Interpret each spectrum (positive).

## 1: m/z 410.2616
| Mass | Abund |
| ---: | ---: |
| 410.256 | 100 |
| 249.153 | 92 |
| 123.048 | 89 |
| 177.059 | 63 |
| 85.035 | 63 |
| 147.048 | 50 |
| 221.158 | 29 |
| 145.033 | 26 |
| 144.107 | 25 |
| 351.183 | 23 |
Formula candidates: C19H40NO6S+, score 0.14. tR 264 s.

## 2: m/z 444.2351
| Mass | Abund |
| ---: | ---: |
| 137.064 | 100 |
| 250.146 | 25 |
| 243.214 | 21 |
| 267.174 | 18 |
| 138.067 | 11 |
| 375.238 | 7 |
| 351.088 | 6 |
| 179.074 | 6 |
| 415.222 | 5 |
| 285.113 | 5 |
Formula candidates: C24H34N3O3S+, score 0.10. tR 285 s.

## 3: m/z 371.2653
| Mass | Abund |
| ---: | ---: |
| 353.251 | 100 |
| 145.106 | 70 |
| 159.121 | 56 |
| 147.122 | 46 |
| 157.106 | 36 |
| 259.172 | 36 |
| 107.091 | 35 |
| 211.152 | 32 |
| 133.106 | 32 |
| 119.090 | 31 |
Formula candidates: C21H39O3S+, score 0.13. tR 286 s.

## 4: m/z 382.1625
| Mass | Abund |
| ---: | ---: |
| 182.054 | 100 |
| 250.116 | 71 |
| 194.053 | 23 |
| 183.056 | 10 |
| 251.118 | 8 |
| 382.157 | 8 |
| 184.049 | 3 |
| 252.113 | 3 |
Formula candidates: C17H24N3O7+, score 0.22. tR 289 s.

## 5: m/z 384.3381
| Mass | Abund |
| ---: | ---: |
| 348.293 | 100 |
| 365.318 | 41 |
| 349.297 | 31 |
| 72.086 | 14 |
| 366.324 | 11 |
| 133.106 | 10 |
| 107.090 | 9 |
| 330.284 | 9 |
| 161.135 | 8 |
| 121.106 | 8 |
No confident match or formula. tR 311 s.

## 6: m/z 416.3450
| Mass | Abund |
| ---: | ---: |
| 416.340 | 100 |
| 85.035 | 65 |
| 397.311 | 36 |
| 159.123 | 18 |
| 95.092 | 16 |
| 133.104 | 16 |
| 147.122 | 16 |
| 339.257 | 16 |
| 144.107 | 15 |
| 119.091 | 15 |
Unassigned. tR 334 s.

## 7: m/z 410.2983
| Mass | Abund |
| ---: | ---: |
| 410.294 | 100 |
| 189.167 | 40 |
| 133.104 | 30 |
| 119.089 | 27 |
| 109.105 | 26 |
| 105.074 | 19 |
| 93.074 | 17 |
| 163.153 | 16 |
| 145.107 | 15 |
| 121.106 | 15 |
Unknown. tR 347 s.

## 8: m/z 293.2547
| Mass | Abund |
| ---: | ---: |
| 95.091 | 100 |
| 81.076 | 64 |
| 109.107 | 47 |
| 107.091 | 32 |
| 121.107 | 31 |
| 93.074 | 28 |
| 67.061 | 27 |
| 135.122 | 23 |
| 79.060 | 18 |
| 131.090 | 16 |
Not annotated. tR 358 s.

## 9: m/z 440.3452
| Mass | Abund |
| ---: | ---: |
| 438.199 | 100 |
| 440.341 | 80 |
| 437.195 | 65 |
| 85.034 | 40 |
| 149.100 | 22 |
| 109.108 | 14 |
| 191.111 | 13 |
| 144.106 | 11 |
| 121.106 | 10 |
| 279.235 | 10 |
No confident match or formula. tR 360 s.

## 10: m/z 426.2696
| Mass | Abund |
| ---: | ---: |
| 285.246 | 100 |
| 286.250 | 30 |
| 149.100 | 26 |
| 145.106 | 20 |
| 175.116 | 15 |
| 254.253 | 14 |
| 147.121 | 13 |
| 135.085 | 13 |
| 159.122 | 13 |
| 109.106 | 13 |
Best ion formula, uncertain: C23H40NO4S+. tR 365 s.
Fragment ions: m/z 175.116 C9H19OS+ | m/z 159.122 C9H19S+ | m/z 149.100 C7H17OS+ | m/z 147.121 C8H19S+ | m/z 145.106 C8H17S+ | m/z 135.085 C6H15OS+

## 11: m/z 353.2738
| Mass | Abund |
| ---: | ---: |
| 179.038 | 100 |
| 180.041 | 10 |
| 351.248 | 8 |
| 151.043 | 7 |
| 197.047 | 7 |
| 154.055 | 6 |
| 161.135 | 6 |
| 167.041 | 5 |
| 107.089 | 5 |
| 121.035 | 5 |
Best ion formula, uncertain: C21H37O4+. This scan alone may not settle the call. Some main peaks are unassigned, so the spectrum may be mixed. tR 388 s.

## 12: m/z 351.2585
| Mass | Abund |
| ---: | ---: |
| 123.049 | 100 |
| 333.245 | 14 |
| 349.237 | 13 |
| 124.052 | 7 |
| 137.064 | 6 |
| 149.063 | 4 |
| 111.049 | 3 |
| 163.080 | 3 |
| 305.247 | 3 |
Formula candidates: C18H39O4S+, score 0.33. tR 401 s.

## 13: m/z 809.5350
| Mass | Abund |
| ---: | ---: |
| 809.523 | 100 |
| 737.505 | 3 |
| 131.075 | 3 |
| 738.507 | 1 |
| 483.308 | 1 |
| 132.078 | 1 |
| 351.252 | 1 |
Best ion formula, uncertain: C39H78NaO15+. Another ion of the same compound would help confirm this. tR 402 s.

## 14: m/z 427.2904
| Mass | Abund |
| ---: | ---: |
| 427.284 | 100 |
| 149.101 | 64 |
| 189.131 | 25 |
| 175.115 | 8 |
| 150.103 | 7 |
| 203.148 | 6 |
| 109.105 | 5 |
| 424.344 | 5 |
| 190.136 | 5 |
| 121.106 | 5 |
Formula candidates: C24H43O4S+, score 0.17. tR 410 s.

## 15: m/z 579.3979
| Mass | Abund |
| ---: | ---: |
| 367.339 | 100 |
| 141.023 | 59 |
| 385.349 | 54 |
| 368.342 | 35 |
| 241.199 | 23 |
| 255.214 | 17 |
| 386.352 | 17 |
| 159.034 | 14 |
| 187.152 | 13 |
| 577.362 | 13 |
Best ion formula, uncertain: C33H55O8+. This scan alone may not settle the call. tR 417 s.
Fragment ions: m/z 385.349 C27H45O+ | m/z 367.339 C27H43+ | m/z 255.214 C19H27+ | m/z 241.199 C18H25+

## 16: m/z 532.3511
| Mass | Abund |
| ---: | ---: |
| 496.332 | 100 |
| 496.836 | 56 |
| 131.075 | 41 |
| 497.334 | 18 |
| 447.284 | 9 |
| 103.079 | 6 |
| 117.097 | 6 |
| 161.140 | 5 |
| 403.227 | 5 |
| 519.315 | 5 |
Mass differences fit 2 H2O to 496.332. By mass alone: 161.140 C6H17N4O+. tR 459 s.

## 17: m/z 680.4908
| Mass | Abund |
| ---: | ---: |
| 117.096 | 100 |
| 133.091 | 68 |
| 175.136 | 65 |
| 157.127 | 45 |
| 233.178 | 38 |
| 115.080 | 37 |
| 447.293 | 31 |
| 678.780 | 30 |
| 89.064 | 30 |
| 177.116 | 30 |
Unassigned. tR 561 s.

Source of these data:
Organism or sample type: Mus musculus
MS platform: impact
Sample metadata: method: LC-MS C18 positive ESI, maXis Impact; infection phase: post; health: healthy; time: day 17 post-infection; extract: 50% methanol; latitude and longitude as deposited: 32.84 N, 117.26 W; treatment: uninfected control; material: feces
Tags: Chagas, fecal, Trypanosoma cruzi
